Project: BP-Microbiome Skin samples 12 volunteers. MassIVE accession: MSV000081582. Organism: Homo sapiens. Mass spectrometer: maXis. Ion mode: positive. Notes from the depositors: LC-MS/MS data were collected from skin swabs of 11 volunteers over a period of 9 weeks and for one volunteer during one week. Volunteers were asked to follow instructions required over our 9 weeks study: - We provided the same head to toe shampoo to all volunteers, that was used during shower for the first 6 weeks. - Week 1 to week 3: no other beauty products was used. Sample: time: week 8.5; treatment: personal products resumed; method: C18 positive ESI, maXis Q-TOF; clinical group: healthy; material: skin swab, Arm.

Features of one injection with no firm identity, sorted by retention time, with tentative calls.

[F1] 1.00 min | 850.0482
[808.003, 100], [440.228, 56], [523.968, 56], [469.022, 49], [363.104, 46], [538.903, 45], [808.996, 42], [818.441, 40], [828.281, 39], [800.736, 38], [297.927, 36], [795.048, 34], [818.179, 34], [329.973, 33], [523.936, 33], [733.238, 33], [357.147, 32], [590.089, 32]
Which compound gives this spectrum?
Neutral losses: C3H6 to 808.003. No formula scored well. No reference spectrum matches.

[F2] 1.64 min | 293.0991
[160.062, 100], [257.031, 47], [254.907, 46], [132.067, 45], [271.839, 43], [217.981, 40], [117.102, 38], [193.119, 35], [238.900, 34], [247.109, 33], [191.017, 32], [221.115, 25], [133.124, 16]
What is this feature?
Likely EDTA, O=C(O)CN(CCN(CC(=O)O)CC(=O)O)CC(=O)O (C10H16N2O8, [M+H]+).

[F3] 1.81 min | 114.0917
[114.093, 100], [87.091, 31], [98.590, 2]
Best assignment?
Best ion formula, uncertain: C6H12NO+. Another ion of the same compound would help confirm this.

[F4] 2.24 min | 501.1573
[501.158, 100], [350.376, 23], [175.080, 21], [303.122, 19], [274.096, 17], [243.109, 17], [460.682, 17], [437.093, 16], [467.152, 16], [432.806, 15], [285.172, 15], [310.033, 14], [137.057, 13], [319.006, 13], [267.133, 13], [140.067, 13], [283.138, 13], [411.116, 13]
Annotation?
Best ion formula, uncertain: C20H30NaO13+. Another ion of the same compound would help confirm this.

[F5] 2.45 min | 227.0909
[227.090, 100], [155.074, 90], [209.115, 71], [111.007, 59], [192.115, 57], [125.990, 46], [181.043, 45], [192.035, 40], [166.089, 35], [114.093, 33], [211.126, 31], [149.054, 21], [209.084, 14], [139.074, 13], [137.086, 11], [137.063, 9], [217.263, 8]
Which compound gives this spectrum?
Composition C11H15O5+; not identified further. A better scan would help confirm this. Some main peaks are unassigned, so the spectrum may be mixed.

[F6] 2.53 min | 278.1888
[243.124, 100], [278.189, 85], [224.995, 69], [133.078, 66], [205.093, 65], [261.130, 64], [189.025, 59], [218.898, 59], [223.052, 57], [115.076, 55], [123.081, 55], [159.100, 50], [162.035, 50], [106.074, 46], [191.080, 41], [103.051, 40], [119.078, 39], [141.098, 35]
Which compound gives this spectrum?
Best ion formula, uncertain: C20H24N+. A better scan would help confirm this. Some main peaks are unassigned, so the spectrum may be mixed.

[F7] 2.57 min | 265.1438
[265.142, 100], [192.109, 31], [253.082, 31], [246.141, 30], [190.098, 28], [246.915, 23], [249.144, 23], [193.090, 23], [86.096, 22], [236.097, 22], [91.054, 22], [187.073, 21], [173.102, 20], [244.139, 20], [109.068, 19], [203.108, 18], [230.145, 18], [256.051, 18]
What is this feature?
Low-mass fragments fit 173.102 C6H13N4O2+, 86.096 C5H12N+. Commonly read as 86.096 (leucine or isoleucine immonium), though other structures fit. No formula scored well. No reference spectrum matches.

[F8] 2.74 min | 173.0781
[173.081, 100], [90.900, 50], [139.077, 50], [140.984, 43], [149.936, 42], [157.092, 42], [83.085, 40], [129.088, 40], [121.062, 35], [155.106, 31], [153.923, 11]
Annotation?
Neutral losses: CO2 to 129.088. No formula scored well. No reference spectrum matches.

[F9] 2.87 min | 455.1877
[239.088, 100] "C10H16NaO5+", [181.090, 19], [214.948, 18], [241.102, 17] "C19H13+", [213.943, 17], [182.127, 16], [229.822, 15], [226.118, 15], [413.873, 15], [192.200, 14], [181.046, 13] "C7H10NaO4+", [173.073, 13], [322.244, 13], [169.988, 13], [238.909, 13], [382.151, 12], [439.211, 12], [240.095, 12]
Which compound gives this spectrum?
Likely Lactone G (AA-DEG), O=C1CCCCC(=O)OCCOCCO1 (C10H16O5, [2M+Na]+). Another ion of the same compound would help confirm this.

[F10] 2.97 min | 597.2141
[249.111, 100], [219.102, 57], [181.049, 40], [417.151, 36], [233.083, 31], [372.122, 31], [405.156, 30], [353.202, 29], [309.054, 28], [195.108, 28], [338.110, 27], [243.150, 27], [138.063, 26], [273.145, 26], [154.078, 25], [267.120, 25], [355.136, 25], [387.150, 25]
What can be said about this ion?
Neutral losses: C6H12O6 to 417.151. Ranked ion formulas (unconfirmed): C23H37N2O16+ (91% of fragment height); C36H29N4O5+ (96% of fragment height). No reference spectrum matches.

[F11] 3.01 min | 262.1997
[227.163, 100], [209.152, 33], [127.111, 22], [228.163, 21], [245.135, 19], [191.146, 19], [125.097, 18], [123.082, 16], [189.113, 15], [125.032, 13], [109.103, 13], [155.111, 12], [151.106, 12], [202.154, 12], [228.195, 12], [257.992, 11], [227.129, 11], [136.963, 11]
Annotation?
Best ion formula, uncertain: C13H28NO4+. A better scan would help confirm this.

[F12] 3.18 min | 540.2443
[163.076, 100] "C10H11O2+", [181.051, 89] "C9H9O4+", [177.090, 88] "C11H13O2+", [221.116, 69] "C13H17O3+", [331.151, 66] "C19H23O5+", [498.569, 47], [255.056, 39], [311.119, 38], [189.095, 36], [538.308, 33], [397.185, 32] "C20H29O8+", [185.077, 32], [221.053, 31], [287.131, 31], [345.163, 30], [168.078, 29], [272.121, 29], [275.001, 29] "C9H7O10+"
Best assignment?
Best ion formula, uncertain: C26H38NO11+.

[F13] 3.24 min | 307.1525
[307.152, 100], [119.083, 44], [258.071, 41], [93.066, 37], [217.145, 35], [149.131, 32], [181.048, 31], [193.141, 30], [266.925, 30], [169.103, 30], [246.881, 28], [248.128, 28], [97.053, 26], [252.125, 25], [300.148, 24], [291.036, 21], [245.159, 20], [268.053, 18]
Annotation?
Best ion formula, uncertain: C15H24NaO5+. Another ion of the same compound would help confirm this.

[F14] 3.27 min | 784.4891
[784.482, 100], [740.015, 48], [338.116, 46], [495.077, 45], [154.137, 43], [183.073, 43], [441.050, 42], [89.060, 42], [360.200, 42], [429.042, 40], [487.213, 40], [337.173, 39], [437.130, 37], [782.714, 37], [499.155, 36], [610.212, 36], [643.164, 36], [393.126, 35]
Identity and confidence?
Best ion formula, uncertain: C34H74NO18+. A better scan would help confirm this.

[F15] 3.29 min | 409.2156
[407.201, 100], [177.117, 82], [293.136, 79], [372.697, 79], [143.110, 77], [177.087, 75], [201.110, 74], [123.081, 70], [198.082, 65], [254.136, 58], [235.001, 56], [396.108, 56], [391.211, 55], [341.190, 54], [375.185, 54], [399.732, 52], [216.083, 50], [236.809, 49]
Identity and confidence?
Low-mass fragments fit 123.081 C8H11O+. No formula scored well. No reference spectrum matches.

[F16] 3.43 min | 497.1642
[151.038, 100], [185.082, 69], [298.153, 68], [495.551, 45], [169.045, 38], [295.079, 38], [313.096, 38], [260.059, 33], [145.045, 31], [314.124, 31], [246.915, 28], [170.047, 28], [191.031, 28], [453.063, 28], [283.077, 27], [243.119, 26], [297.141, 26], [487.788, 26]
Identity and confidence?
Best ion formula, uncertain: C23H29O12+. A better scan would help confirm this. Some main peaks are unassigned, so the spectrum may be mixed.

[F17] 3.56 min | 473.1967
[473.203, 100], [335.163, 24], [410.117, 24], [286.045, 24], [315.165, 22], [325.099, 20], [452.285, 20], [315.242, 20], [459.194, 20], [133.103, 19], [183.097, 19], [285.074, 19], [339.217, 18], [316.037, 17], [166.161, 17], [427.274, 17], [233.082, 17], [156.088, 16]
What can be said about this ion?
Best ion formula, uncertain: C20H34NaO11+. Another ion of the same compound would help confirm this. Some main peaks are unassigned, so the spectrum may be mixed.

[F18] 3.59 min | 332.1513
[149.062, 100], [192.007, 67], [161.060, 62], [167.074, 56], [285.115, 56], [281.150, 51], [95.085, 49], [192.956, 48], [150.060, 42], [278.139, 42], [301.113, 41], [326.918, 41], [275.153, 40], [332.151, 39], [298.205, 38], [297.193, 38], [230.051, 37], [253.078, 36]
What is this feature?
Best ion formula, uncertain: C18H22NO5+. A better scan would help confirm this. Some main peaks are unassigned, so the spectrum may be mixed.

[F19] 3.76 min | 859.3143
[441.152, 100], [437.214, 33], [442.146, 26], [649.669, 24], [383.166, 22], [482.167, 22], [447.150, 21], [266.146, 21], [175.066, 20], [201.053, 20], [301.102, 20], [441.292, 19], [655.209, 19] "C35H36NaO11+", [209.026, 19] "C4H10NaO8+", [473.139, 19], [103.053, 18] "C8H7+", [165.091, 18] "C10H13O2+", [206.088, 18]
Identity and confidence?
Tentatively syringaresinol, COc1cc(C2OCC3C(c4cc(OC)c(O)c(OC)c4)OCC23)cc(OC)c1O or a related isomer (C22H26O8, [2M+Na]+). Another ion of the same compound would help confirm this.

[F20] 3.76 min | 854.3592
[401.162, 100], [205.093, 97], [438.253, 89], [210.091, 74] "C14H12NO+", [452.703, 69], [759.891, 68], [332.166, 66] "C22H22NO2+", [306.936, 65], [207.071, 63], [217.084, 60] "C13H13O3+", [441.156, 59], [173.058, 58] "C11H9O2+", [419.245, 58], [352.134, 57] "C24H18NO2+", [206.093, 56], [168.078, 56], [694.207, 56] "C35H36NO14+", [241.071, 51] "C11H13O6+"
Annotation?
[2M+NH4]+ of C22H26O8; probably syringaresinol, COc1cc(C2OCC3C(c4cc(OC)c(O)c(OC)c4)OCC23)cc(OC)c1O or a near isomer. Another ion of the same compound would help confirm this.

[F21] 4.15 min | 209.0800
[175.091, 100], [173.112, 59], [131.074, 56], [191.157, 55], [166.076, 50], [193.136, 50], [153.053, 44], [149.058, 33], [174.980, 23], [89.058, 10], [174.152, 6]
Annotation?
Neutral losses: H2S to 175.091, C2H4O2 to 149.058. No formula scored well. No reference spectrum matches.

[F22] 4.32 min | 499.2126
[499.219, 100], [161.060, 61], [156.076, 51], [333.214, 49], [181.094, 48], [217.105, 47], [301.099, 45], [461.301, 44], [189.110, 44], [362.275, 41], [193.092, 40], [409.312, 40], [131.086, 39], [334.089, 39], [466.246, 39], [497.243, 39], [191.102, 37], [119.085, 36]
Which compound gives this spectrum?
Low-mass fragments fit 131.086 C10H11+. No formula scored well. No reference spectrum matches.

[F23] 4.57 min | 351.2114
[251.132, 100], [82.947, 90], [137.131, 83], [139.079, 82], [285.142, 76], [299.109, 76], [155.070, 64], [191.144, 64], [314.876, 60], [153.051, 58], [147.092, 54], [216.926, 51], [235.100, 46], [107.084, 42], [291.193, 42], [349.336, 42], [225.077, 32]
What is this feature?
Best ion formula, uncertain: C18H32NaO5+. Another ion of the same compound would help confirm this. Some main peaks are unassigned, so the spectrum may be mixed.

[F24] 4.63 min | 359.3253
[240.232, 100] "C15H30NO+", [359.327, 74] "C20H43N2O3+ precursor", [241.236, 15], [163.075, 8], [183.176, 7], [120.100, 6], [341.239, 5], [135.875, 5], [155.109, 5], [204.940, 5], [278.213, 5], [357.235, 5], [207.140, 5], [288.172, 5], [83.049, 4] "C5H7O+", [117.070, 4] "C9H9+", [154.029, 4], [265.182, 4]
Annotation?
Tentatively CCCCCCCCCCCC(=O)NCCC[N+](C)(C)CC(O)CO or a related isomer (C20H43N2O3, [M]+). Likely class: Fatty Acyls. A better scan would help confirm this.
Chance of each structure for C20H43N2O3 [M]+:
- CCCCCCCCCCCC(=O)NCCC[N+](C)(C)CC(O)CO: 0.69
- not listed: 0.31

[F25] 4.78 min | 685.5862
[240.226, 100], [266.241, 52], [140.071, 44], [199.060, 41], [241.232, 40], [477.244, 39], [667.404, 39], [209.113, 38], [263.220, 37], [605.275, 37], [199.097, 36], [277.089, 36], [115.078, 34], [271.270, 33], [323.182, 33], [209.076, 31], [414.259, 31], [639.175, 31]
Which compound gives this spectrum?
Composition C38H77N4O6+; not identified further. A better scan would help confirm this. Some main peaks are unassigned, so the spectrum may be mixed.
